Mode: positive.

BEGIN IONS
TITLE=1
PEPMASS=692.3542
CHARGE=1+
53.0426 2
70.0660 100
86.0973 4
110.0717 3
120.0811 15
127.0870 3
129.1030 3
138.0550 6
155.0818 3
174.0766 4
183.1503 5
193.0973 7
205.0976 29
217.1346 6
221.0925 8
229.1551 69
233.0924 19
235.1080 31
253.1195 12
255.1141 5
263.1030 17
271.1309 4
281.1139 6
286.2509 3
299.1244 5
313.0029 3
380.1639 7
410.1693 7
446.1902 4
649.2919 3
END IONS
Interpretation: Ion C33H50N5O11+, likely [M+H]+ of C33H49N5O11; structure open. This scan alone may not settle the call. (p = 0.71). tR 328 s.
Peak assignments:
m/z 70.0660 C4H8N+
m/z 86.0973 C5H12N+
m/z 120.0811 C8H10N+
m/z 138.0550 C7H8NO2+
m/z 183.1503 C10H19N2O+
m/z 193.0973 C10H13N2O2+
m/z 205.0976 C11H13N2O2+
m/z 217.1346 C13H17N2O+
m/z 221.0925 C11H13N2O3+
m/z 229.1551 C11H21N2O3+
m/z 233.0924 C12H13N2O3+
m/z 235.1080 C12H15N2O3+
m/z 253.1195 C12H17N2O4+
m/z 255.1141 C15H15N2O2+
m/z 263.1030 C13H15N2O4+
m/z 271.1309 C12H19N2O5+
m/z 281.1139 C13H17N2O5+
m/z 299.1244 C13H19N2O6+
m/z 380.1639 C9H26N5O11+
m/z 410.1693 C17H24N5O7+

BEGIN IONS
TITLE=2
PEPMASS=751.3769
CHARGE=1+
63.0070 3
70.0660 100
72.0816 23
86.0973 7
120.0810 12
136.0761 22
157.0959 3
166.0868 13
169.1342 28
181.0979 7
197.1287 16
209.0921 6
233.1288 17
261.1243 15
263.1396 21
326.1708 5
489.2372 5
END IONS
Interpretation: Small ions: 169.1342 C9H17N2O+, 136.0761 C8H10NO+, 120.0810 C8H10N+, 86.0973 C5H12N+. tR 329 s.

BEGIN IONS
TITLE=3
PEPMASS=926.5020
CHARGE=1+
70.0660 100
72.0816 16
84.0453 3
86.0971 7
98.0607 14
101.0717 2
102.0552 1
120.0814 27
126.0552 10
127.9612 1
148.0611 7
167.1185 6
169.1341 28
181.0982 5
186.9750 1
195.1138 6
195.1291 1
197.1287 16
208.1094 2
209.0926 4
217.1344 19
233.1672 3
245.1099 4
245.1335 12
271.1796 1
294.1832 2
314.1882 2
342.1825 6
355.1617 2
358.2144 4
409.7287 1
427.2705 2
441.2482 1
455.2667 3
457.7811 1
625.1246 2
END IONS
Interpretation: Tentatively CCC(C)C(NC(=O)C(Cc1ccccc1)NC(=O)C1CCCN1C(=O)C1CCCN1C(=O)C(N)C(C)C)C(=O)NC(CCC(N)=O)C(=O)N1CCCC1C(=O)NC(CCC(=O)O)C(=O)O or a related isomer (C45H67N9O12, [M+H]+). (p = 0.52). tR 331 s.
Structure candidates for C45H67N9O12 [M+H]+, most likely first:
CCC(C)C(NC(=O)C(Cc1ccccc1)NC(=O)C1CCCN1C(=O)C1CCCN1C(=O)C(N)C(C)C)C(=O)NC(CCC(N)=O)C(=O)N1CCCC1C(=O)NC(CCC(=O)O)C(=O)O: 15%
CC(C)CC(NC(=O)C(Cc1ccccc1)NC(=O)C1CCCN1C(=O)C1CCCN1C(=O)C(N)C(C)C)C(=O)NC(CCC(N)=O)C(=O)N1CCCC1C(=O)NC(CCC(=O)O)C(=O)O (in silico): 4%
none of these: 81%
Peak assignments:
m/z 70.0660 C4H8N+
m/z 72.0816 C4H10N+
m/z 86.0971 C5H12N+
m/z 98.0607 C5H8NO+
m/z 120.0814 C8H10N+
m/z 126.0552 C6H8NO2+
m/z 148.0611 C5H10NO4+
m/z 167.1185 C9H15N2O+
m/z 169.1341 C9H17N2O+
m/z 181.0982 C9H13N2O2+
m/z 195.1138 C10H15N2O2+
m/z 197.1287 C10H17N2O2+
m/z 209.0926 C10H13N2O3+
m/z 217.1344 C13H17N2O+
m/z 342.1825 C19H24N3O3+

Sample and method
Species: Bifidobacterium longum
Acquired on: Q Exactive
Extract: methanol-water 1:1
Treatment: chemical mixture added
Strain: ATCC 15697
Method: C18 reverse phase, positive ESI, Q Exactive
Time: 0 h
Study: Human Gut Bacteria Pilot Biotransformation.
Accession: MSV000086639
